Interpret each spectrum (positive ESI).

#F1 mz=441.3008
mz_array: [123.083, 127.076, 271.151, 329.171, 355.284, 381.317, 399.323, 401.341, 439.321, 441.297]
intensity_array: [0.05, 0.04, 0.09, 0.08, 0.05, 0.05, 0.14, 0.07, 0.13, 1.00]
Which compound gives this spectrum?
Fragments with one fitting formula: 127.076 C7H11O2+. Formula: undetermined. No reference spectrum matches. RT 8.1 min.

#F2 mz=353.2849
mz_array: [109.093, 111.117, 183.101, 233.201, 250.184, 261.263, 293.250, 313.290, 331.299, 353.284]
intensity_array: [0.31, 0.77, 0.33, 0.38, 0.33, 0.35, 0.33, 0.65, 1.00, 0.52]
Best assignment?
Fragments with one fitting formula: 111.117 C8H15+. Formula: undetermined. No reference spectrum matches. RT 8.1 min.

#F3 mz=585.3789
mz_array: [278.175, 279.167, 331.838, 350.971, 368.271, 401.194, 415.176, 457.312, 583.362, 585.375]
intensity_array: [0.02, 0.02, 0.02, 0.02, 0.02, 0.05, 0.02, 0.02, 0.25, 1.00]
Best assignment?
Tentative composition C33H54NaO7+. This ion alone may not settle the call. RT 8.1 min.

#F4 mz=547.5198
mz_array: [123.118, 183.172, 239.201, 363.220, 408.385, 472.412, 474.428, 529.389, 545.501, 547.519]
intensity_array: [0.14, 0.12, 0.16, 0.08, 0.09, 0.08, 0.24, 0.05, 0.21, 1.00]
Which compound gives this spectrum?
Tentative composition C35H67N2O2+. RT 8.2 min.

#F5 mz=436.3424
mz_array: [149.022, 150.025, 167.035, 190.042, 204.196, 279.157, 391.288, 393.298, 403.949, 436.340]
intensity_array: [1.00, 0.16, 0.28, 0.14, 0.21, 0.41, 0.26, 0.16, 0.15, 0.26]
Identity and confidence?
Tentative composition C26H46NO4+. RT 8.2 min.

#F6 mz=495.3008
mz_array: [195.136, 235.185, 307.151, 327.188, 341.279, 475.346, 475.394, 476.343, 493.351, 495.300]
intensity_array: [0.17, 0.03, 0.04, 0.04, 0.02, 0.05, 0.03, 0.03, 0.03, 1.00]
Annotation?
Composition C29H45NaO3P+; not identified further. This ion alone may not settle the call. RT 8.3 min.

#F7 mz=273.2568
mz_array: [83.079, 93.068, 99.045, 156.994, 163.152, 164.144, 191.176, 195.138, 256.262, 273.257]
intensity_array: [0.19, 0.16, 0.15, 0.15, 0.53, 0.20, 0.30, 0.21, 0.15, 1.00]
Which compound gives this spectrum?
Composition C20H33+; not identified further. This scan alone may not settle the call. Some main peaks are unassigned, so the spectrum may be mixed. RT 8.3 min.

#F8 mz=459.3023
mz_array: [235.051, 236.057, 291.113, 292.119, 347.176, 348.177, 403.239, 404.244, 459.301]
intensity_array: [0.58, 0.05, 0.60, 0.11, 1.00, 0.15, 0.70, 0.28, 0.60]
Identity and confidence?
Ion C28H44O3P+, likely [M+H]+ of C28H43O3P; structure open. Likely class: Benzene and substituted derivatives. Confidence 0.89. RT 8.3 min.
Fragment ions: 235.051 = C12H12O3P+; 291.113 = C16H20O3P+; 347.176 = C20H28O3P+; 403.239 = C24H36O3P+; 459.301 = precursor
Possible structures for C28H43O3P [M+H]+ (probability): bis(2,4-ditert-butylphenyl) hydrogen phosphite, CC(C)(C)c1ccc(OP(O)Oc2ccc(C(C)(C)C)cc2C(C)(C)C)c(C(C)(C)C)c1: 0.49; bis(3,5-ditert-butylphenyl) hydrogen phosphite, CC(C)(C)c1cc(OP(O)Oc2cc(C(C)(C)C)cc(C(C)(C)C)c2)cc(C(C)(C)C)c1: 0.03; bis(3,4-ditert-butylphenyl) hydrogen phosphite, CC(C)(C)c1ccc(OP(O)Oc2ccc(C(C)(C)C)c(C(C)(C)C)c2)cc1C(C)(C)C: 0.03; not listed: 0.45

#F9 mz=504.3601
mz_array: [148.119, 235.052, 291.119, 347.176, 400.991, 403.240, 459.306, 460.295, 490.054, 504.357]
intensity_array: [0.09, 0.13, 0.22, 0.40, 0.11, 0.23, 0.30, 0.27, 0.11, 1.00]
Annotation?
Tentative composition C32H46N3O2+. This scan alone may not settle the call. RT 8.3 min.

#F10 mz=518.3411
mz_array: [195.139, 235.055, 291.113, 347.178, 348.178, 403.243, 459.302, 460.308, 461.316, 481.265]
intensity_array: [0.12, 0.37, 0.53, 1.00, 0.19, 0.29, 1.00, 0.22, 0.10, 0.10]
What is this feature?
Tentative composition C30H49NO4P+. Confidence 0.74. RT 8.3 min.
Fragment ions: 291.113 = C16H20O3P+; 347.178 = C20H28O3P+; 459.302 = C28H44O3P+; 460.308 = C28H45O3P+•; 461.316 = C28H46O3P+

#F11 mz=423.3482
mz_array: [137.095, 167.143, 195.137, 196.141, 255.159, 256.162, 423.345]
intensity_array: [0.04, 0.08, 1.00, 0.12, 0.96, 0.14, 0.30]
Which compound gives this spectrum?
Ion C26H47O4+, likely [M+H]+ of C26H46O4; structure open. Confidence 0.85. RT 8.3 min.
Fragment ions: 137.095 = C9H13O+; 167.143 = C11H19O+; 195.137 = C12H19O2+; 255.159 = C14H23O4+; 423.345 = precursor

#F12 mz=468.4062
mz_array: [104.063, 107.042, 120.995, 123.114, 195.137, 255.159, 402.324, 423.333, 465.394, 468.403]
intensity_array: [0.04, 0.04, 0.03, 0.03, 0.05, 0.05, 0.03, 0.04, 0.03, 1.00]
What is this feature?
Tentative composition C28H54NO4+. RT 8.4 min.

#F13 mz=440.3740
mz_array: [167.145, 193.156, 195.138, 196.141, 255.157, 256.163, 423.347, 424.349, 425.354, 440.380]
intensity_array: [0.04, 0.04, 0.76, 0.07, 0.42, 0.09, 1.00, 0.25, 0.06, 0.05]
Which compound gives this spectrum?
Tentative composition C26H50NO4+. This scan alone may not settle the call. Confidence 0.73. RT 8.4 min.
Fragment ions: 195.138 = C12H19O2+; 423.347 = C26H47O4+

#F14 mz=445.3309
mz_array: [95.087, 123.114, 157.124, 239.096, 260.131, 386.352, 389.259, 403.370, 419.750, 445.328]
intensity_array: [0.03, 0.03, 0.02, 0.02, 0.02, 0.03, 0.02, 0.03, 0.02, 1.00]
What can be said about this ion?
Tentative composition C26H46NaO4+. This ion alone may not settle the call. RT 8.4 min.

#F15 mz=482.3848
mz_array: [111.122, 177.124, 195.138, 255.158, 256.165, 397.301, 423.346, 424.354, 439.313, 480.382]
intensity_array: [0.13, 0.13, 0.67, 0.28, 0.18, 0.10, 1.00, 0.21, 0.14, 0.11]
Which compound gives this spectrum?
Tentative composition C28H52NO5+. This scan alone may not settle the call. Confidence 0.76. RT 8.4 min.
Fragment ions: 195.138 = C12H19O2+; 255.158 = C14H23O4+; 423.346 = C26H47O4+

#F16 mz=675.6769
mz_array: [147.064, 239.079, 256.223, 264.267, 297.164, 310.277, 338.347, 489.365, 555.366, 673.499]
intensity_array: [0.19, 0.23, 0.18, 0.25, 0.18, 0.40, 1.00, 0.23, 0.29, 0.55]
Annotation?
Composition C44H87N2O2+; not identified further. This scan alone may not settle the call. Some main peaks are unassigned, so the spectrum may be mixed. RT 8.4 min.

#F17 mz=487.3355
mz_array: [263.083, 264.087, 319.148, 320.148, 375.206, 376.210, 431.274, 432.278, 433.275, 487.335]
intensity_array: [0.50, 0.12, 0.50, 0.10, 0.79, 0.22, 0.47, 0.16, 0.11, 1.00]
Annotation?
Ion C30H48O3P+, likely [M+H]+ of C30H47O3P; structure open. This scan alone may not settle the call. Confidence 0.90. RT 8.4 min.
Fragment ions: 263.083 = C14H16O3P+; 319.148 = C18H24O3P+; 375.206 = C22H32O3P+; 487.335 = precursor
Possible structures for C30H47O3P [M+H]+ (probability): CCP(=O)(Oc1ccc(C(C)(C)C)cc1C(C)(C)C)Oc1ccc(C(C)(C)C)cc1C(C)(C)C (in silico): 0.07; bis(2,4-ditert-butyl-6-methylphenyl) hydrogen phosphite, Cc1cc(C(C)(C)C)cc(C(C)(C)C)c1OP(O)Oc1c(C)cc(C(C)(C)C)cc1C(C)(C)C: 0.06; bis(2,4-ditert-butylphenyl) ethyl phosphite, CCOP(Oc1ccc(C(C)(C)C)cc1C(C)(C)C)Oc1ccc(C(C)(C)C)cc1C(C)(C)C: 0.04; bis(2,6-ditert-butyl-4-methylphenyl) hydrogen phosphite, Cc1cc(C(C)(C)C)c(OP(O)Oc2c(C(C)(C)C)cc(C)cc2C(C)(C)C)c(C(C)(C)C)c1: 0.04; not listed: 0.79

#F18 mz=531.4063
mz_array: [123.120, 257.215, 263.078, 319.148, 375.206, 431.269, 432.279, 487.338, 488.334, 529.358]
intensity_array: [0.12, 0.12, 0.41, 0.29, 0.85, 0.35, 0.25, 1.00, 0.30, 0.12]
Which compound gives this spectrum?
Tentative composition C33H55O5+. Some main peaks are unassigned, so the spectrum may be mixed. RT 8.4 min.

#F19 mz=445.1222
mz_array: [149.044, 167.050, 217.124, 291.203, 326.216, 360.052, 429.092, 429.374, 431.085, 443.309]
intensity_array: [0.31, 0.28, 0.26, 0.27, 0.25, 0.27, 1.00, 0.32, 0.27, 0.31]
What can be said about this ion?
Reads as siloxane background ion. This scan alone may not settle the call. Confidence 0.90. RT 8.5 min.

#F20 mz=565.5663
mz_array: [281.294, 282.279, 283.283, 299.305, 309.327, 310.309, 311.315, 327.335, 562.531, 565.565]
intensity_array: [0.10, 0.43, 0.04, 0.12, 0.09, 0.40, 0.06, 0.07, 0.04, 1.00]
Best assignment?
[M+H]+ of C36H72N2O2; probably N-[2-(hexadecanoylamino)ethyl]octadecanamide, CCCCCCCCCCCCCCCCCC(=O)NCCNC(=O)CCCCCCCCCCCCCCC or a near isomer. Confidence 0.71. RT 8.5 min.
Fragment ions: 281.294 = C18H37N2+; 282.279 = C18H36NO+; 299.305 = C18H39N2O+; 309.327 = C20H41N2+; 310.309 = C20H40NO+; 327.335 = C20H43N2O+; 565.565 = precursor
Possible structures for C36H72N2O2 [M+H]+ (probability): N-[2-(hexadecanoylamino)ethyl]octadecanamide, CCCCCCCCCCCCCCCCCC(=O)NCCNC(=O)CCCCCCCCCCCCCCC: 0.71; not listed: 0.29

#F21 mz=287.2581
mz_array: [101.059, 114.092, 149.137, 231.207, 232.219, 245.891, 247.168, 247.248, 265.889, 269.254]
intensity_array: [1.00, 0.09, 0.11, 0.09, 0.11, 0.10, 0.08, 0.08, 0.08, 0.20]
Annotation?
Tentative composition C17H35O3+. Confidence 0.64. RT 8.5 min.
Fragment ions: 101.059 = C5H9O2+; 232.219 = C17H28+•

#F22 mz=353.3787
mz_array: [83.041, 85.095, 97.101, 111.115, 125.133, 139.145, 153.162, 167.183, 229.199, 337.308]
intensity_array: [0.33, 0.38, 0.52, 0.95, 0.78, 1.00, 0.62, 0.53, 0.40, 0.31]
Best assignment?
Tentative composition C24H49O+. Some main peaks are unassigned, so the spectrum may be mixed. RT 8.5 min.

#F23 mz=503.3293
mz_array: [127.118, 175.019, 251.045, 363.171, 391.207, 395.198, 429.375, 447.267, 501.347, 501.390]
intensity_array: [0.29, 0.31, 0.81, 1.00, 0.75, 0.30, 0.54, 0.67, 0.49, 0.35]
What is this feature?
Tentative composition C30H48O4P+. RT 8.5 min.

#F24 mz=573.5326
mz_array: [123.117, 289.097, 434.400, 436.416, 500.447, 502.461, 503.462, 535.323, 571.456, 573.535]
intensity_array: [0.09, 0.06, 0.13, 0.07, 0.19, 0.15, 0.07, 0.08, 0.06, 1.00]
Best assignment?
Fragments with one fitting formula: 123.117 C9H15+. Candidate ion formulas, none certain: C37H69N2O2+ 0.08. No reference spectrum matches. RT 8.6 min.

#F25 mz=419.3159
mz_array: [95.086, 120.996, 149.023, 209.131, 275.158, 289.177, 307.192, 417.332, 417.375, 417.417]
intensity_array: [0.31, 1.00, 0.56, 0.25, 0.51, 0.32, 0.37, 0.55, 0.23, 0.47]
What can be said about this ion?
Tentative composition C26H43O4+. Some main peaks are unassigned, so the spectrum may be mixed. RT 8.6 min.

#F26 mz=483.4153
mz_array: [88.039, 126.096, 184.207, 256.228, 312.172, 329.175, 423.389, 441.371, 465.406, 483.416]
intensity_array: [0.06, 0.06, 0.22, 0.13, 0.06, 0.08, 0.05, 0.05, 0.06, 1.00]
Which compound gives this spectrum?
Fragments with one fitting formula: 88.039 C3H6NO2+. Formula: undetermined. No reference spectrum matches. RT 8.6 min.

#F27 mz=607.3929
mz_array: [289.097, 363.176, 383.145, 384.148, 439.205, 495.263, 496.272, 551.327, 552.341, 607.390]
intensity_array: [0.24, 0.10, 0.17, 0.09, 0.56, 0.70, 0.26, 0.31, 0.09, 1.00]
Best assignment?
Ion C38H56O4P+, likely [M+H]+ of C38H55O4P; structure open. Confidence 0.77. RT 8.6 min.
Fragment ions: 289.097 = C16H18O3P+; 384.148 = C22H25O4P+•; 439.205 = C26H32O4P+; 495.263 = C30H40O4P+; 496.272 = C30H41O4P+•; 551.327 = C34H48O4P+; 607.390 = precursor
Possible structures for C38H55O4P [M+H]+ (probability): CC(C)(C)c1ccc(OP(=O)(Oc2ccc(C(C)(C)C)cc2C(C)(C)C)Oc2ccc(C(C)(C)C)cc2C(C)(C)C)cc1 (in silico): 0.20; not listed: 0.80

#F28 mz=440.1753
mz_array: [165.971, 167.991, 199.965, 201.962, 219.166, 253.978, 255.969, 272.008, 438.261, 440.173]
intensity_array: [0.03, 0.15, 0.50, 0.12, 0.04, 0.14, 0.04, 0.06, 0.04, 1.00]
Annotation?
Tentative composition C22H34NO2S3+. This scan alone may not settle the call. RT 8.6 min.

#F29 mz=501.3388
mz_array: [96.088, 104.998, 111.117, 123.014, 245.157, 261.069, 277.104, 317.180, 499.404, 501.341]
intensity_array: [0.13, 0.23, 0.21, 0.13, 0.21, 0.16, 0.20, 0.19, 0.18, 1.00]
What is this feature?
Fragments with one fitting formula: 111.117 C8H15+. Formula: undetermined. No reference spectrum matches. RT 8.6 min.

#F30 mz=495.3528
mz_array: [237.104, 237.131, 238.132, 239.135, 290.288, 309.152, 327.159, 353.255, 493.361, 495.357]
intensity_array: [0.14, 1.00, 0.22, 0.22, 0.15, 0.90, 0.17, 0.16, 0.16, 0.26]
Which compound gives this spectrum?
Formula: undetermined. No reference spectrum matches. RT 8.6 min.

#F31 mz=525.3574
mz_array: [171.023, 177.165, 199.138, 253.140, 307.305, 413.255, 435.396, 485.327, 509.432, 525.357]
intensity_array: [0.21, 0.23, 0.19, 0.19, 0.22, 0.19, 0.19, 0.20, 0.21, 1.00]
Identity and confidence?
Tentative composition C28H54NaO5S+. This ion alone may not settle the call. RT 8.6 min.

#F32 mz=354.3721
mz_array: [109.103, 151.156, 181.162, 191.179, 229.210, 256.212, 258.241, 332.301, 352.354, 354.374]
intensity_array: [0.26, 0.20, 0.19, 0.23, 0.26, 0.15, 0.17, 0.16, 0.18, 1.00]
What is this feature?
Tentative composition C23H48NO+. This scan alone may not settle the call. Some main peaks are unassigned, so the spectrum may be mixed. RT 8.6 min.

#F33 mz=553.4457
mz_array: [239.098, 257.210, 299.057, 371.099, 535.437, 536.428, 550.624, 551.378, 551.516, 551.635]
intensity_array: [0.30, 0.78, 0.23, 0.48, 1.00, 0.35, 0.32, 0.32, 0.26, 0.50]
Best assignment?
Tentative composition C33H61O6+. Some main peaks are unassigned, so the spectrum may be mixed. RT 8.6 min.

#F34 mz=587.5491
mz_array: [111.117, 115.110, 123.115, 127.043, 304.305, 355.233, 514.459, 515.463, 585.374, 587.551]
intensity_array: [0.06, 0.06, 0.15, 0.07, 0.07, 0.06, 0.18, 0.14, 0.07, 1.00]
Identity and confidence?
Composition C36H72N2NaO2+; not identified further. This ion alone may not settle the call. RT 8.6 min.

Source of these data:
Organism or sample type: Homo sapiens
Mass spectrometer: maXis
Preparation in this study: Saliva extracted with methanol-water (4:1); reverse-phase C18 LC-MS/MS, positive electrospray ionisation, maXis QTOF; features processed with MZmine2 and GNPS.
Method: C18 reverse phase, ESI positive, maXis
Clinical group: healthy, caries free
Extract: methanol-water (4:1)
Material: saliva
Dentition stage: Mixed
Project: Children Saliva
